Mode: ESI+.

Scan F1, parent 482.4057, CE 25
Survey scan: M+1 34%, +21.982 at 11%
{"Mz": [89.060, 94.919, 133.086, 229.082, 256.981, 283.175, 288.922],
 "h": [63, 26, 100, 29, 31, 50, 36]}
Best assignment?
Tentatively CCCCCCCCCCCCCOCCOCCOCCOCCOCCOCCO or a related isomer (C25H52O7, [M+NH4]+). Observed at 24.0 min.

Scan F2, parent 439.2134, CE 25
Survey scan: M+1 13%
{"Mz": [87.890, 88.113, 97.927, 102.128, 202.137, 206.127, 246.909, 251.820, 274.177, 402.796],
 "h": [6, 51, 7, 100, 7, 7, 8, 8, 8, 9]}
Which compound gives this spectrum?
By mass alone: 102.128 C6H16N+, 88.113 C5H14N+. Observed at 23.9 min.

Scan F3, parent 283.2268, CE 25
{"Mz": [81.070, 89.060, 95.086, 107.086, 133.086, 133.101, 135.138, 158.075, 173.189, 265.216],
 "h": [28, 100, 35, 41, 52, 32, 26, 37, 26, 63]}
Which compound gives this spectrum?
C17H31O3+; most likely C17H30O3 as [M+H]+. No structure assigned. The spectrum may be mixed. Observed at 23.9 min.
Annotated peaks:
- 81.070 C6H9+
- 95.086 C7H11+
- 107.086 C8H11+
- 133.101 C10H13+

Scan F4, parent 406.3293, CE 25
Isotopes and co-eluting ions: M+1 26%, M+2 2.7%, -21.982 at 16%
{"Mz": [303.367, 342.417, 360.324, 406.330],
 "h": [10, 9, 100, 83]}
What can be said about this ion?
Tentative composition C23H45NNaO3+. Observed at 24.0 min.

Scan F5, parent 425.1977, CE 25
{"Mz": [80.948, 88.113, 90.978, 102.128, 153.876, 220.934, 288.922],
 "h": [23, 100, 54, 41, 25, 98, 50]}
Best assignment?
By mass alone: 102.128 C6H16N+, 88.113 C5H14N+. The spectrum may be mixed. Observed at 23.9 min.

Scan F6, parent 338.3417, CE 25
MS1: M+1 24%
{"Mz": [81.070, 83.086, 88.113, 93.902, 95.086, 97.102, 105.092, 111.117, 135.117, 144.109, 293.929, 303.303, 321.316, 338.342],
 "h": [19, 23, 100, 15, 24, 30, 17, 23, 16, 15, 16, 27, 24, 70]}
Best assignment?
Probably FA 22:1 amide, C22H43NO, as [M+H]+. Observed at 24.0 min.
Annotated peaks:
- 81.070 C6H9+
- 83.086 C6H11+
- 88.113 C5H14N+
- 95.086 C7H11+
- 97.102 C7H13+
- 111.117 C8H15+
- 135.117 C10H15+
- 321.316 C22H41O+ (NH3 lost)
- 338.342 precursor

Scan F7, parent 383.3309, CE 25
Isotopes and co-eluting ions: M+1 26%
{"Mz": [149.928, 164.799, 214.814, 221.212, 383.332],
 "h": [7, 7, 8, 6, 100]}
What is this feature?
Tentative composition C27H43O+. A better scan would help confirm this. Observed at 23.9 min.

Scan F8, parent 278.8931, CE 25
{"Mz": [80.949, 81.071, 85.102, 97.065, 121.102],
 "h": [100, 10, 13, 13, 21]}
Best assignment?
Reads as inorganic or metal-containing ion. A better scan would help confirm this. The spectrum may be mixed. Observed at 23.9 min.

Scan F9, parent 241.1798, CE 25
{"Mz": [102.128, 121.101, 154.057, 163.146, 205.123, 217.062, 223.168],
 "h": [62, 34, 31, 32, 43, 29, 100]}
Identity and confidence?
Composition C14H25O3+; not identified further. A better scan would help confirm this. Much of the strong signal is not assigned to this ion. The spectrum may be mixed. Observed at 24.0 min.

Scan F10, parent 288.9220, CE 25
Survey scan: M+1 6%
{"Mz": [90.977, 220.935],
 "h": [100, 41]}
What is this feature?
Reads as inorganic or metal-containing ion. Observed at 24.0 min.

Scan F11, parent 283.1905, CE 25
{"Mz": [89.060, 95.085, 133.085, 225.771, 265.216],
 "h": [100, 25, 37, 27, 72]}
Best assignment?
Tentative composition C16H27O4+. A better scan would help confirm this. The spectrum may be mixed. Observed at 24.0 min.

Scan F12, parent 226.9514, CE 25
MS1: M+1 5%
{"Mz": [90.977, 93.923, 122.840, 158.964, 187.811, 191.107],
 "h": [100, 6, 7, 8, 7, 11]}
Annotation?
Reads as salt cluster ion (C3HO4F3Na3+). Observed at 24.0 min.

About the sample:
Source: Homo sapiens
Mass spectrometer: Thermo Q Exactive Orbitrap
Extract: methanol-chloroform lipid extraction
Genotype: STBD1 knockdown (shSTBD1)
Medium: DMEM with 10% fetal bovine serum
Material: renal cancer cells
Method: positive ion mode
Strain: RCC4
Project: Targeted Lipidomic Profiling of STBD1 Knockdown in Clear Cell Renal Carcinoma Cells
